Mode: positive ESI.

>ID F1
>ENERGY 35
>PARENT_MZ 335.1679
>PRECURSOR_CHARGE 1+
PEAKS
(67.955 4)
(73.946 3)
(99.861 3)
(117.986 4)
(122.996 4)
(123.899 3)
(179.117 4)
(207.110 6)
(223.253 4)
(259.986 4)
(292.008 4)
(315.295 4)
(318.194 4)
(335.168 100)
Best ion formula, uncertain: C14H24N4NaO4+. A better scan would help confirm this. RT = 571 s

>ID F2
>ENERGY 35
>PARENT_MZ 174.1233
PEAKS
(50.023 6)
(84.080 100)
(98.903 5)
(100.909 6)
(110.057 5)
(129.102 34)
Losses from the precursor: CH3NO to 129.102. Fragments: 129.102 C6H13N2O+, 84.080 C5H10N+. Likely formula C7H15N3O2 ([M+H]+, ion C7H16N3O2+). Likely class: Carboxylic acids and derivatives. Estimated probability 0.87. RT = 569 s.
Candidates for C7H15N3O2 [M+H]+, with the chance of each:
- 0.11 6-amino-2-formamidohexanamide, NCCCCC(NC=O)C(N)=O
- 0.89 other

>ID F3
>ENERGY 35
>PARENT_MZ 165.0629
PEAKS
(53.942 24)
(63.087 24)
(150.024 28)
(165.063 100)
Best ion formula, uncertain: C6H10N2NaO2+. A better scan would help confirm this. RT = 574 s

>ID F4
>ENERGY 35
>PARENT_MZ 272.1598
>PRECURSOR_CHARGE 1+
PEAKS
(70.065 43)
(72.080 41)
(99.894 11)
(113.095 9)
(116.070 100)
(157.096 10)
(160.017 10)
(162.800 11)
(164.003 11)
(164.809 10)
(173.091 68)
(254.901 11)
Peaks explained: 173.091 C7H13N2O3+, 157.096 C7H13N2O2+, 116.070 C5H10NO2+, 113.095 C7H13O+, 72.080 C4H10N+, 70.065 C4H8N+. [M+H]+ of C12H21N3O4; a weak lead is Val-Gly-Pro, CC(C)C(N)C(=O)NCC(=O)N1CCCC1C(=O)O or something close to it. Estimated probability 0.52. RT = 571 s.
Candidates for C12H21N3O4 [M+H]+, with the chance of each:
- 0.52 Val-Gly-Pro, CC(C)C(N)C(=O)NCC(=O)N1CCCC1C(=O)O
- 0.48 other

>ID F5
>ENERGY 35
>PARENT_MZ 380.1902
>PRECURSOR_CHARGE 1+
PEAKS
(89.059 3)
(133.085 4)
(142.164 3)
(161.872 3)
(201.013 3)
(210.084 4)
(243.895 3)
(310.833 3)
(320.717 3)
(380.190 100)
Best ion formula, uncertain: C15H27N5NaO5+. Another ion of the same compound would help confirm this. RT = 573 s

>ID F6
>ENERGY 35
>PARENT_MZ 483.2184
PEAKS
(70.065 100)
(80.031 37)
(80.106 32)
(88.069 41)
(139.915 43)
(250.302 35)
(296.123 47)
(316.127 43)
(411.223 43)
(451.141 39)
Best ion formula, uncertain: C20H31N6O8+. Another ion of the same compound would help confirm this. Estimated probability 0.66. RT = 573 s

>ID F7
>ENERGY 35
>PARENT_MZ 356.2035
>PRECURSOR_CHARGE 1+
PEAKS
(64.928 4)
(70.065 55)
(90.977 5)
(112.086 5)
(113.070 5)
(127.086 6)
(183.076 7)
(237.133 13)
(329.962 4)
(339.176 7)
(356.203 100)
Losses from the precursor: NH3 to 339.176. Peaks explained: 339.176 C14H23N6O4+, 237.133 C11H17N4O2+, 183.076 C8H11N2O3+, 70.065 C4H8N+. Best ion formula, uncertain: C14H26N7O4+. Estimated probability 0.68. RT = 570 s.
Candidates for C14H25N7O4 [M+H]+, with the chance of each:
- 0.08 N=C(N)NCCCC(NC(=O)C1CCCN1C=O)C(=O)NCC(N)=O (in silico)
- 0.05 N=C(N)NCCCC(NC(=O)C1CCCN1C(=O)CNC=O)C(N)=O (in silico)
- 0.87 other

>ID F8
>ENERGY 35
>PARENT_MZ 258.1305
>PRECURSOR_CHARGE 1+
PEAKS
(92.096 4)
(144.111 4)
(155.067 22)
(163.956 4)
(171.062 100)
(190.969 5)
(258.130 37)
Fragment formulas: 171.062 C6H12NaO4+, 155.067 C6H12NaO3+. Best ion formula, uncertain: C10H21NNaO5+. Estimated probability 0.73. RT = 573 s

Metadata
Organism or sample type: Homo sapiens
Acquired on: Obitrap ID-X Tribrid
Sample metadata: method: HILIC, positive ESI, metabolomics; time: 834 days post-mortem; clinical group: deceased body donor; decomposition stage: Skeletonised; material: tibial bone
Title: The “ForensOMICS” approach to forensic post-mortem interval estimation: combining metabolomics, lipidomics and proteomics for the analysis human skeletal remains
